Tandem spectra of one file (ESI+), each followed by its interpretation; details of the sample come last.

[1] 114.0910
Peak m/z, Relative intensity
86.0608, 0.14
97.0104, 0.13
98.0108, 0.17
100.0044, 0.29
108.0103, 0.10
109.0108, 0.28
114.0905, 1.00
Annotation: Best ion formula, uncertain: C6H12NO+. Another ion of the same compound would help confirm this. Elutes at 595 s.

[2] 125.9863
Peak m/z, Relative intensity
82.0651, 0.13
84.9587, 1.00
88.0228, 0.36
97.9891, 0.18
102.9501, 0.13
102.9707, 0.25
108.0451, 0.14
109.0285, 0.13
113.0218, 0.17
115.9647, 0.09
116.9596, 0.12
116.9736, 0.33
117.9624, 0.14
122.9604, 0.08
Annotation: Reads as inorganic or metal-containing ion. This scan alone may not settle the call. Elutes at 336 s.

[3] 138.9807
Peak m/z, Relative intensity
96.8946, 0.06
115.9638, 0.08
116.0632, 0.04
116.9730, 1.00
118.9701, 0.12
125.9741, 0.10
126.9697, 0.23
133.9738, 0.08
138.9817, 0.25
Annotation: Reads as inorganic or metal-containing ion. Elutes at 448 s.

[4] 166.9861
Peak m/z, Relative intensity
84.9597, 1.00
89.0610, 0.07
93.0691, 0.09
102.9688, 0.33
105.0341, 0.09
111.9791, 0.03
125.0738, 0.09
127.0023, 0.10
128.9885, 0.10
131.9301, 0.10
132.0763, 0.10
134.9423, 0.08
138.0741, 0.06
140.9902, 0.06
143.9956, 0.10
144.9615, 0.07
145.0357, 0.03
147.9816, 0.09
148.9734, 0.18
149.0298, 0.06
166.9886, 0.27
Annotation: Reads as inorganic or metal-containing ion. This scan alone may not settle the call. Elutes at 136 s.

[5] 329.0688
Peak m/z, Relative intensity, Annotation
81.0674, 0.05, 
93.0723, 0.06, 
95.9127, 0.06, 
99.0300, 0.07, 
105.0332, 0.27, C7H5O+
112.9896, 0.05, 
116.1076, 0.29, 
139.0362, 0.07, C5H8NaO3+
145.0489, 0.05, C5H6N4Na+
149.0594, 1.00, C9H9O2+
159.0818, 0.05, C11H11O+
161.0084, 0.05, 
162.0749, 0.05, 
200.0897, 0.06, 
204.9709, 0.07, 
209.0585, 0.05, 
223.0322, 0.06, 
245.0771, 0.05, 
269.9743, 0.05, 
283.9440, 0.05, 
293.1908, 0.05, 
329.0665, 0.07, precursor
Annotation: C13H14N4NaO3S+; most likely C13H14N4O3S as [M+Na]+. No structure assigned. Likely class: Benzene and substituted derivatives. Another ion of the same compound would help confirm this. Elutes at 167 s.

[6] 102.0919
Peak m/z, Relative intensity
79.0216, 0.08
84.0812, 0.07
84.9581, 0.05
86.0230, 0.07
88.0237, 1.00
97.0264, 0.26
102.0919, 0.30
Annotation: Best ion formula, uncertain: C5H12NO+. May be an in-source fragment. Some main peaks are unassigned, so the spectrum may be mixed. Elutes at 222 s.

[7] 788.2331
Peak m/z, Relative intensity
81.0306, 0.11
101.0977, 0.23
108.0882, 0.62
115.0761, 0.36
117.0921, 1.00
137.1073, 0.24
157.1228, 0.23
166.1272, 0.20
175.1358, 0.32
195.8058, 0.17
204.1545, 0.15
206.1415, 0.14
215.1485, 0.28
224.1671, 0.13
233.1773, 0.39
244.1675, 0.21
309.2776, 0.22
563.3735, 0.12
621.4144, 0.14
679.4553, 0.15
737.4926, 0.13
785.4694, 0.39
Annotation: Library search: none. No confident formula. By mass alone: 137.1073 C8H13N2+, 117.0921 C6H13O2+. Elutes at 563 s.

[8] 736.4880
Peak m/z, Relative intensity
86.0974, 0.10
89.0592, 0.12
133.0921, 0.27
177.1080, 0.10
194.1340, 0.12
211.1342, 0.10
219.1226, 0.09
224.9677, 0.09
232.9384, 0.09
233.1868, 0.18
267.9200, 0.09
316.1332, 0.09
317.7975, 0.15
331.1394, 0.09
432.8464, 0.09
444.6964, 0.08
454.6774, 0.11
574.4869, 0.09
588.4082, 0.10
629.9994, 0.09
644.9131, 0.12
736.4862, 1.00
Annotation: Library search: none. No confident formula. By mass alone: 89.0592 C4H9O2+, 86.0974 C5H12N+. Elutes at 352 s.

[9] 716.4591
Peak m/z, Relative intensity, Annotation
83.0495, 0.13, C5H7O+
98.0973, 0.08, C6H12N+
115.0809, 0.08, 
116.1074, 0.36, C6H14NO+
131.0014, 0.10, 
135.0006, 0.08, 
143.0703, 0.12, C7H11O3+
158.1174, 1.00, C8H16NO2+
159.1183, 0.10, 
174.1311, 0.08, 
181.1094, 0.15, C10H15NO2+•
258.9250, 0.08, 
304.8499, 0.09, 
309.0270, 0.12, 
410.8556, 0.08, 
417.1135, 0.10, 
426.0706, 0.10, 
430.9028, 0.10, 
540.3274, 0.18, C29H48O9+•
541.3646, 0.11, C29H51NO8+•
558.3636, 0.10, C29H52NO9+
558.8786, 0.12, 
Annotation: Best ion formula, uncertain: C37H66NO12+. Elutes at 204 s.

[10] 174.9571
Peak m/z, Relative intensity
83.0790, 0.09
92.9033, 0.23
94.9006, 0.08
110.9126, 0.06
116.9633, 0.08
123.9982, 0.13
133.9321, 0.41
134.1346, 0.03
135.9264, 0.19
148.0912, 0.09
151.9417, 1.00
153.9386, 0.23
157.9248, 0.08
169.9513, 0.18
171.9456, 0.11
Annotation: Reads as inorganic or metal-containing ion. Elutes at 590 s.

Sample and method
Acquired on: maXis
Sample: run type: blank
Title: CMI - UVA Fecal Metabolomics 10.11.2018
Tags: CMI, GNPS, Fecal, Metabolomics
Accession: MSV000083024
